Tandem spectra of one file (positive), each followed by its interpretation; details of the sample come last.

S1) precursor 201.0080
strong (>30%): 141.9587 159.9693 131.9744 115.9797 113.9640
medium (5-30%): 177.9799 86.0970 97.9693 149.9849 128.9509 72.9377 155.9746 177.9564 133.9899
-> Reads as inorganic or metal-containing ion. RT = 179 s

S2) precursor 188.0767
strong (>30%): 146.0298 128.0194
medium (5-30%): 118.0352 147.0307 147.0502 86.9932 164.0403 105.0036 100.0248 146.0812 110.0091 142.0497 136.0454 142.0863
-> Precursor loses C3H6 to 146.0298. No confident formula. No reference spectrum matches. RT = 181 s

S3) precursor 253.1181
strong (>30%): 120.0810 [C8H10N+] 166.0863 [C9H12NO2+ loss of C3H5NO2] 182.0812 [C9H12NO3+ loss of C3H5NO] 60.0451 [C2H6NO+]
medium (5-30%): 136.0759 [C8H10NO+] 253.1180 [precursor] 129.0183 [C5H5O4+] 85.0290 [C4H5O2+] 165.0545 [C9H9O3+ loss of C3H8N2O] 207.1127 [C11H15N2O2+ loss of CH2O2] 86.0970 [C5H12N+] 139.0027 157.0132 144.0658 [C6H10NO3+]
-> [M+H]+ of C12H16N2O4; probably Ser-phe, NC(CO)C(=O)NC(Cc1ccccc1)C(=O)O or a near isomer. Class: Carboxylic acids and derivatives. RT = 178 s.
Chance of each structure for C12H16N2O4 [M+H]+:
- Ser-phe, NC(CO)C(=O)NC(Cc1ccccc1)C(=O)O (78%)
- something else (22%)

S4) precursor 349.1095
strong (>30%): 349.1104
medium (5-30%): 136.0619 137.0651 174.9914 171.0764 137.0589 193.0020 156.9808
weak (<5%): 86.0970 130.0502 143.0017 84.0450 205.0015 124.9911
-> By mass alone: 136.0619 C5H6N5+, 130.0502 C5H8NO3+, 86.0970 C5H12N+, 84.0450 C4H6NO+. No confident formula. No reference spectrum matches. RT = 177 s

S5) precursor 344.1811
strong (>30%): 70.0658 [C4H8N+] 181.0972 [C9H13N2O2+] 209.0920 [C10H13N2O3+] 118.0865 [C5H12NO2+] 145.0496 [C6H9O4+] 72.0815 [C4H10N+] 73.0291 [C3H5O2+] 86.0970 [C5H12N+] 85.0290 [C4H5O2+] 115.0393 [C5H7O3+] 163.0601 [C6H11O5+]
medium (5-30%): 97.0289 [C5H5O2+] 84.0450 [C4H6NO+] 215.1388 [C10H19N2O3+]
-> Tentatively Glu-Pro-Val, CC(C)C(NC(=O)C1CCCN1C(=O)C(N)CCC(=O)O)C(=O)O or a related isomer (C15H25N3O6, [M+H]+). RT = 177 s

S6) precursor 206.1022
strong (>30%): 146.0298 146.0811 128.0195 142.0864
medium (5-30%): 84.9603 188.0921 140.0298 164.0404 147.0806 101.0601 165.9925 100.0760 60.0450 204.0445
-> Ion formula probably C8H16NO5+. RT = 180 s

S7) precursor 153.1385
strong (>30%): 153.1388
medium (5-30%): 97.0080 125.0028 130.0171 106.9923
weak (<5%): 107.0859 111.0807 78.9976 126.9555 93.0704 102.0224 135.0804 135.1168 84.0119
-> The ion is C9H17N2+. This ion alone may not settle the call. RT = 179 s

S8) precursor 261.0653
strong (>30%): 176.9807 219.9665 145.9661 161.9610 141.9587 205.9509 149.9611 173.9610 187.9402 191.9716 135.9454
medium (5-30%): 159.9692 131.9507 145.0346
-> Probably not a sample metabolite as such: iron adduct ion, FeC10H18N2ONa+. RT = 180 s

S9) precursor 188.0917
strong (>30%): 146.0812 [C6H12NO3+ loss of C2H2O] 146.0299 142.0500 [C6H8NO3+ loss of C2H6O] 142.0863 [C7H12NO2+ loss of CH2O2] 128.0194 188.0917 [precursor]
medium (5-30%): 170.0449 142.1228 130.0865 [C6H12NO2+ loss of C2H2O2] 100.0761 [C5H10NO+ loss of C3H4O3] 101.0600 [C5H9O2+ loss of C3H5NO2] 86.9932 147.0308 147.0503
-> Ion C8H14NO4+, likely [M+H]+ of C8H13NO4; structure open. RT = 178 s

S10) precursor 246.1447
strong (>30%): 212.0917 166.0863 [C9H12NO2+ loss of CH8N2O2] 187.1077 [C8H15N2O3+ loss of C2H5NO] 229.1183 [C10H17N2O4+ loss of NH3] 141.1022 [C7H13N2O+] 87.0558 [C3H7N2O+] 86.0970 [C5H12N+] 200.1393 [C9H18N3O2+ loss of CH2O2]
medium (5-30%): 132.1021 [C6H14NO2+] 246.1447 [precursor] 183.1130 [C9H15N2O2+ loss of CH5NO2] 110.0240 [C5H4NO2+] 69.0705 [C5H9+] 175.1186
-> Ion C10H20N3O4+, likely [M+H]+ of C10H19N3O4; structure open. Class: Carboxylic acids and derivatives. RT = 177 s.
Chance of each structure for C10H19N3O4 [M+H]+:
- Asparaginyl-Isoleucine, CCC(C)C(NC(=O)C(N)CC(N)=O)C(=O)O (18%)
- Asn-Leu, CC(C)CC(NC(=O)C(N)CC(N)=O)C(=O)O (4%)
- something else (78%)

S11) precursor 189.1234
strong (>30%): 86.0970 [C5H12N+] 132.1020 [C6H14NO2+ loss of C2H3NO] 115.0393 [C5H7O3+ loss of C3H10N2] 143.1179 [C7H15N2O+ loss of CH2O2]
medium (5-30%): 130.0500 [C5H8NO3+ loss of C3H9N] 129.0184 143.0341 84.0450 [C4H6NO+] 171.0290 148.0275 147.0845 105.0037 86.9933 55.0186 [C3H3O+]
-> Tentatively Gly-Leu, CC(C)CC(NC(=O)CN)C(=O)O or a related isomer (C8H16N2O3, [M+H]+). Class: Carboxylic acids and derivatives. RT = 177 s.
Chance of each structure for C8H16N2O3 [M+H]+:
- Gly-Leu, CC(C)CC(NC(=O)CN)C(=O)O (58%)
- Gly-Ile, CCC(C)C(NC(=O)CN)C(=O)O (5%)
- H-Gly-NLE-OH, CCCCC(NC(=O)CN)C(=O)O (5%)
- something else (32%)

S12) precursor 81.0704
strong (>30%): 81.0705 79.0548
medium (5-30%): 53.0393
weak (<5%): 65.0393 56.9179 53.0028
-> Precursor loses C2H4 to 53.0393. By mass alone: 79.0548 C6H7+, 53.0393 C4H5+. No confident formula. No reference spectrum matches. RT = 179 s

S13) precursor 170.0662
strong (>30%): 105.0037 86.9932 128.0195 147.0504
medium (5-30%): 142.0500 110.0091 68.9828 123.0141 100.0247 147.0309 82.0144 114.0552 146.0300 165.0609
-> Probably not a sample metabolite as such: magnesium adduct ion, MgC6H12NO3+. RT = 179 s

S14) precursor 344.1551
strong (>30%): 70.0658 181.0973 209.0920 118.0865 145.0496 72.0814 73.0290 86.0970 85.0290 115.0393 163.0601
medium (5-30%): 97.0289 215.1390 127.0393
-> By mass alone: 127.0393 C6H7O3+, 118.0865 C5H12NO2+, 115.0393 C5H7O3+, 97.0289 C5H5O2+, 86.0970 C5H12N+, 85.0290 C4H5O2+, 73.0290 C3H5O2+, 72.0814 C4H10N+, 70.0658 C4H8N+. No confident formula. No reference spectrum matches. RT = 177 s

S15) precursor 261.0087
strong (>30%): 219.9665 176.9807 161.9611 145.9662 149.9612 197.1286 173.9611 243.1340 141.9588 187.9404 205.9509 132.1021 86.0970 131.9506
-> Reads as inorganic or metal-containing ion. RT = 179 s

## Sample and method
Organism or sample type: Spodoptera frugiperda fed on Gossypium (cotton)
Instrument: Q Exactive
Preparation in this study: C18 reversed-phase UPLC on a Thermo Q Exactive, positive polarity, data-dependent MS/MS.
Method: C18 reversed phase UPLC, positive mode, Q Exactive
Material: larval midgut content
Data set: Massive Cotton pos gutcontent faeces
Repository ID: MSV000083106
